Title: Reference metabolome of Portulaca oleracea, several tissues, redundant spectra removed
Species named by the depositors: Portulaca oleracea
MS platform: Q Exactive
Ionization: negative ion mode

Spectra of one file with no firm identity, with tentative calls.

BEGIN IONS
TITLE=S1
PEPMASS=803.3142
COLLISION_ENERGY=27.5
59.0125 39
71.0125 11
89.0232 8
101.0231 6
122.0599 7
134.0600 16 C6H6N4-•
213.1027 12 C13H13N2O-
239.1186 7 C15H15N2O-
241.1336 7
285.1245 19 C16H17N2O3-
358.1547 6
400.1672 6 C24H22N3O3-
412.1664 8 C25H22N3O3-
727.2991 5 C39H43N4O10-
771.2878 100 C40H43N4O12-
772.2911 21
803.3141 17 C41H47N4O13- precursor
END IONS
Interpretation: Tentatively Ep-PxB-5, C=CC1=C(C)C(=Cc2[nH]c(C3c4[nH]c(Cc5[nH]c(C=O)c(C)c5CCOC5OC(CO)C(O)C(O)C5O)c(C)c4C(=O)C3C(=O)OC)c(CCC(=O)O)c2C)NC1=O or a related isomer (C41H48N4O13, [M-H]-). Class: Tetrapyrroles and derivatives. Confidence 0.52.
Structure candidates for C41H48N4O13 [M-H]-, most likely first: Ep-PxB-5, C=CC1=C(C)C(=Cc2[nH]c(C3c4[nH]c(Cc5[nH]c(C=O)c(C)c5CCOC5OC(CO)C(O)C(O)C5O)c(C)c4C(=O)C3C(=O)OC)c(CCC(=O)O)c2C)NC1=O: 0.52 | not listed: 0.48

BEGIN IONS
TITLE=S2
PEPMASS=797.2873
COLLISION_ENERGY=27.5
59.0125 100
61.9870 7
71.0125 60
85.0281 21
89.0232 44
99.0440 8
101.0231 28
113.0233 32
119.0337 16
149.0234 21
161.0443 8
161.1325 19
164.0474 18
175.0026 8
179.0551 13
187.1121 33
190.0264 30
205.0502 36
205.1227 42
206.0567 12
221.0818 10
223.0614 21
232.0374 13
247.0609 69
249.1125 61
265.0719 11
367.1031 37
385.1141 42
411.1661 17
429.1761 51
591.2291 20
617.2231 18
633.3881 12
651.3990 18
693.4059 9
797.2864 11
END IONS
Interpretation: Composition C37H49O19-; not identified further.

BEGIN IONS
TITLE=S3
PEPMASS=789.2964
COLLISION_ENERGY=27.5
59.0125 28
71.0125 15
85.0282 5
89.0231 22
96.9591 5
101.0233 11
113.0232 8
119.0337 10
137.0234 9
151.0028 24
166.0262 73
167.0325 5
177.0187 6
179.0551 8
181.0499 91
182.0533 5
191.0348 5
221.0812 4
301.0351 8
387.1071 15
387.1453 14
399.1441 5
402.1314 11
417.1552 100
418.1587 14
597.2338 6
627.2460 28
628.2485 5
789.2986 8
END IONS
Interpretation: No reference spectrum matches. No formula scored well. Losses from the precursor: C6H10O5 to 627.2460. Fragments with one fitting formula: 166.0262 C6H4N3O3-.
